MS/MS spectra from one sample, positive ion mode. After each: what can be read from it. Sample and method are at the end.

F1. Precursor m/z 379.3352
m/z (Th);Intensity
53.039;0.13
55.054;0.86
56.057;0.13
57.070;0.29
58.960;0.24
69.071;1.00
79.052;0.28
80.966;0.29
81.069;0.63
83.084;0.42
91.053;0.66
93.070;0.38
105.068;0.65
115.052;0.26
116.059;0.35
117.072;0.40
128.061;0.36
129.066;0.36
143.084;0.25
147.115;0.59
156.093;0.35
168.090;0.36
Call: The ion is C28H43+. This scan alone may not settle the call. RT = 14.8 min

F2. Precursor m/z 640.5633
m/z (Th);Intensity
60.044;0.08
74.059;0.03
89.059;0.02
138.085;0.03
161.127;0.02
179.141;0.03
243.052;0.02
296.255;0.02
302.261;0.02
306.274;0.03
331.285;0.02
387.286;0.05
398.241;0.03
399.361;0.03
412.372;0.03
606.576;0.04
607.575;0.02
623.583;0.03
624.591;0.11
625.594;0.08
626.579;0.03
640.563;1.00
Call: Small ions: 89.059 C4H9O2+, 60.044 C2H6NO+. No confident formula. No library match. RT = 14.3 min

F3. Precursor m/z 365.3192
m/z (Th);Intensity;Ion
55.053;0.11;C4H7+
69.069;1.00;C5H9+
71.086;0.07;C5H11+
81.070;0.22;C6H9+
82.073;0.06;
83.085;0.07;C6H11+
93.069;0.10;C7H9+
95.086;0.15;C7H11+
97.101;0.07;C7H13+
108.088;0.07;
111.116;0.30;C8H15+
133.100;0.11;C10H13+
147.116;0.12;C11H15+
159.116;0.06;C12H15+
185.131;0.10;C14H17+
199.150;0.07;
225.163;0.07;C17H21+
241.192;0.17;
255.210;0.06;C19H27+
271.239;0.14;
291.152;0.06;
365.315;0.15;precursor
Call: Best ion formula, uncertain: C27H41+. RT = 14.8 min

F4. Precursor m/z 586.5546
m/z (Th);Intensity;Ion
60.044;0.71;
67.053;0.18;C5H7+
70.065;0.18;
71.087;0.13;
81.069;0.81;C6H9+
87.065;0.20;
95.086;0.22;C7H11+
96.087;0.30;
105.068;0.23;
109.100;0.28;C8H13+
119.085;0.19;C9H11+
123.116;0.19;C9H15+
173.132;0.25;C13H17+
245.223;0.15;
257.224;0.75;C19H29+
258.228;0.66;
274.252;0.96;C19H32N+
275.237;0.39;C19H31O+
312.323;0.50;C20H42NO+
408.382;0.31;C26H50NO2+
570.549;0.21;
586.555;1.00;precursor
Call: Best ion formula, uncertain: C39H72NO2+. This scan alone may not settle the call. RT = 13.1 min

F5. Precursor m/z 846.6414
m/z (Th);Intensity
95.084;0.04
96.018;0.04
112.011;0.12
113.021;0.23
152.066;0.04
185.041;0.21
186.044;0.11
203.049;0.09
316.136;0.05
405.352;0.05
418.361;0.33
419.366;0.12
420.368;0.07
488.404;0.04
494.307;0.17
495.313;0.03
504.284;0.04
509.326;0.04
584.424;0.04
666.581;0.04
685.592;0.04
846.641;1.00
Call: Small ions: 96.018 C3H2N3O+, 95.084 C7H11+. No confident formula. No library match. RT = 12.8 min

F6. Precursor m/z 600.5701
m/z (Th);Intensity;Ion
55.055;0.43;C4H7+
57.070;0.52;C4H9+
60.045;0.15;C2H6NO+
67.053;1.00;C5H7+
69.070;0.39;C5H9+
71.085;0.29;C5H11+
79.054;0.50;C6H7+
81.069;0.66;C6H9+
82.065;0.23;C5H8N+
91.054;0.37;C7H7+
93.069;0.28;C7H9+
94.065;0.28;C6H8N+
95.084;0.22;
105.068;0.27;
107.086;0.15;C8H11+
109.100;0.23;
119.084;0.25;C9H11+
120.081;0.16;C8H10N+
121.087;0.25;C8H11N+•
131.084;0.16;C10H11+
133.099;0.12;
177.126;0.37;C12H17O+
Call: Best ion formula, uncertain: C40H74NO2+. Another ion of the same compound would help confirm this. RT = 14.5 min

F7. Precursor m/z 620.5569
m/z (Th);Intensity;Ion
115.087;0.40;
134.081;0.41;C5H12NO3+
264.266;0.34;
620.556;1.00;precursor
Call: Likely the lipid Cer 37:0;O3 (C37H75NO4, [M+Na]+). Another ion of the same compound would help confirm this. RT = 13.0 min

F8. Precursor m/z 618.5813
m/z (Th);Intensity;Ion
60.046;0.10;
69.070;0.09;C5H9+
73.066;0.10;
89.060;0.36;
91.072;0.10;
96.088;0.09;
132.090;0.10;
133.086;0.11;
165.161;0.11;
190.121;0.09;C12H16NO+
221.138;0.12;
243.209;0.30;C18H27+
260.237;1.00;C18H30N+
261.240;0.09;
278.245;0.11;
340.357;0.14;C22H46NO+
436.413;0.25;C28H54NO2+
527.738;0.09;
600.569;0.72;C40H74NO2+
601.573;0.29;
602.580;0.11;
618.581;0.17;precursor
Call: Likely the lipid Cer 40:3;O2 (C40H75NO3, [M+H]+). RT = 14.7 min

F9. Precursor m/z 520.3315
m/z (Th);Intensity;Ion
89.059;1.00;C4H9O2+
91.074;0.18;C4H11O2+
133.086;0.90;C6H13O3+
135.099;0.28;
154.159;0.23;C10H20N+
157.102;0.09;
177.110;0.13;
184.072;0.15;C9H12O4+•
185.107;0.19;
221.135;0.08;
231.183;0.11;
255.160;0.12;C14H23O4+
266.172;0.13;
297.093;0.11;
333.196;0.11;
346.031;0.14;
382.830;0.20;
413.814;0.21;
414.294;0.20;
429.202;0.23;
441.802;0.17;
503.299;0.20;
Call: Best ion formula, uncertain: C22H50NO12+. Likely class: Organooxygen compounds. RT = 14.7 min

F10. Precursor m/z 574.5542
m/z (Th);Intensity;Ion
56.050;0.26;C3H6N+
57.035;0.08;
57.069;0.16;C4H9+
69.070;0.14;C5H9+
79.054;0.09;C6H7+
81.070;0.20;C6H9+
82.063;0.11;
83.069;0.12;
83.086;0.18;C6H11+
91.054;0.08;C7H7+
93.069;0.22;C7H9+
94.065;0.33;C6H8N+
121.103;0.11;
122.095;0.21;
133.100;0.19;C10H13+
156.172;0.16;
203.174;0.11;
245.224;0.13;C18H29+
248.236;0.11;C17H30N+
262.253;1.00;C18H32N+
263.256;0.57;
336.330;0.09;
Call: Best ion formula, uncertain: C38H72NO2+. RT = 13.8 min

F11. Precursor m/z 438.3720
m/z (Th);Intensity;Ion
60.044;0.16;C2H6NO+
67.055;0.13;
69.069;1.00;C5H9+
70.073;0.14;
71.084;0.13;C5H11+
81.069;0.16;
83.086;0.28;C6H11+
107.085;0.22;C8H11+
128.061;0.15;C10H8+•
131.084;0.17;
137.095;0.13;C9H13O+
143.085;0.16;C11H11+
147.116;0.32;C11H15+
149.133;0.14;
159.116;0.54;C12H15+
160.118;0.28;
171.117;0.11;C13H15+
197.130;0.23;
225.166;0.11;
380.333;0.12;
396.363;0.30;C28H46N+
397.365;0.16;
Call: Best ion formula, uncertain: C30H48NO+. This scan alone may not settle the call. RT = 14.0 min

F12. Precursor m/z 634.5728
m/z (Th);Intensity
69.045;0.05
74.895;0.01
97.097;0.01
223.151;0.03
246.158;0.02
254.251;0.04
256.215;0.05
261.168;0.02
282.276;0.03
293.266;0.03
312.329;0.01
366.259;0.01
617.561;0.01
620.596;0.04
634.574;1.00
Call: The ion is C38H77NNaO4+. Another ion of the same compound would help confirm this. RT = 14.0 min

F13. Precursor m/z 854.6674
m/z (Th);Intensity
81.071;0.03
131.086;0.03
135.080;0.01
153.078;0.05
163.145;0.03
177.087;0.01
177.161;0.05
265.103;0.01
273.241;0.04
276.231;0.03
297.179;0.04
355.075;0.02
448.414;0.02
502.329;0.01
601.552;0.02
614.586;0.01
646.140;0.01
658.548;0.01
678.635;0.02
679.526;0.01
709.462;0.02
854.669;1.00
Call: Mass differences fit C6H8O6 to 678.635. Small ions: 131.086 C10H11+. No confident formula. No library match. RT = 13.9 min

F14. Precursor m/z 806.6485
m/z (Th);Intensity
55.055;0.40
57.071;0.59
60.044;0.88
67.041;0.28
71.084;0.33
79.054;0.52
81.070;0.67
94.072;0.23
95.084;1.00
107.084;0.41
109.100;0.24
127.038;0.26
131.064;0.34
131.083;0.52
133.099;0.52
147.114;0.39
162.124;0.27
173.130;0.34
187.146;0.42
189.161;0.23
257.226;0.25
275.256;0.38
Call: Small ions: 109.100 C8H13+, 95.084 C7H11+, 81.070 C6H9+, 79.054 C6H7+, 71.084 C5H11+, 60.044 C2H6NO+, 55.055 C4H7+. No confident formula. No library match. RT = 12.8 min

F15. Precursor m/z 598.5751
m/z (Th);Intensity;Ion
57.071;0.22;
60.045;1.00;C2H6NO+
67.053;0.18;
69.069;0.16;C5H9+
71.084;0.11;
83.083;0.13;
90.055;0.12;C3H8NO2+
95.084;0.10;
119.084;0.22;C9H11+
163.149;0.13;
177.162;0.08;
201.120;0.10;
225.239;0.08;
226.254;0.09;
236.235;0.19;C16H30N+
254.245;0.21;
255.208;0.10;
255.250;0.15;
272.254;0.09;
326.337;0.08;
563.551;0.07;
581.580;0.08;
Call: Likely the lipid Cer 37:0;O3 (C37H75NO4, [M+H]+). RT = 13.0 min

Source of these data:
Organism: Tunicata
MS platform: 6545 Q-TOF LC/MS
Study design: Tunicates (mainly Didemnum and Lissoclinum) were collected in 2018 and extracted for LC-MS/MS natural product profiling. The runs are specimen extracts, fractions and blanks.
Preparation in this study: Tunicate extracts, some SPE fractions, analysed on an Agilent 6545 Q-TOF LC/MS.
Method: Agilent 6545 Q-TOF LC/MS
Material: tunicate
Dataset: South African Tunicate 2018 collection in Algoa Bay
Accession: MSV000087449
